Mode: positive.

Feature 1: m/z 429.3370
{"ms2": [[412.3297,28],[411.3263,100,"C28H43O2+ (loss of H2O)"],[303.2305,14],[253.1980,19,"C19H25+"],[227.1795,17,"C17H23+"],[201.1635,15],[199.1493,18,"C15H19+"],[173.1328,16,"C13H17+"],[171.1183,15,"C13H15+"],[161.1339,14,"C12H17+"],[159.1168,30,"C12H15+"],[145.1013,28,"C11H13+"],[119.0876,16],[109.1019,17,"C8H13+"]]}
-> [M+H-2H2O]+ of C28H48O5; a weak lead is CC(CCCC(C)C1CCC2C3C(O)CC4CC(O)CCC4(C)C3CC(O)C12C)CC(=O)O or something close to it. Retention time: 6.4 min.

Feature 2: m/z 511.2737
{"ms2": [[509.3270,5],[447.2378,6,"C25H35O7+ (loss of C2H8S)"],[415.3139,6],[414.3108,28],[413.3072,100,"C27H41O3+ (loss of H2O4S)"],[395.2956,5],[277.2134,7],[269.1923,4,"C19H25O+"],[133.1013,5,"C10H13+"],[109.1028,5,"C8H13+"],[95.0893,10],[81.0709,5,"C6H9+"]]}
-> Best ion formula, uncertain: C27H43O7S+. Retention time: 5.8 min.

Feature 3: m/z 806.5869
{"ms2": [[806.5836,59,"precursor"],[803.4733,17],[790.5707,17],[789.5529,25],[399.3299,22,"C27H43O2+"],[353.2170,15],[287.2569,24],[199.2079,31,"C13H27O+"],[177.1131,52,"C8H17O4+"],[155.1819,29],[134.0884,23],[133.0863,100,"C6H13O3+"],[89.0622,16]]}
-> Likely formula C39H80O15 ([M+NH4]+, ion C39H84NO15+). Class: Organooxygen compounds. Retention time: 6.9 min.
Candidates for C39H80O15 [M+NH4]+, with the chance of each: CCCCCCCCCCCOCCOCCOCCOCCOCCOCCOCCOCCOCCOCCOCCOCCOCCOCCO, p=47%; other, p=53%

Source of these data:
Organism: Acinonyx jubatus
Acquired on: maXis
Preparation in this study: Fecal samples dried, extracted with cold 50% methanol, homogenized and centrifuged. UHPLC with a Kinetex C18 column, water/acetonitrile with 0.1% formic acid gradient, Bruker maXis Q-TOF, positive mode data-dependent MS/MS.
Run details: extract: 50% methanol; treatment: beef-only diet; method: C18 UHPLC, maXis Q-TOF, positive mode; material: feces
Title: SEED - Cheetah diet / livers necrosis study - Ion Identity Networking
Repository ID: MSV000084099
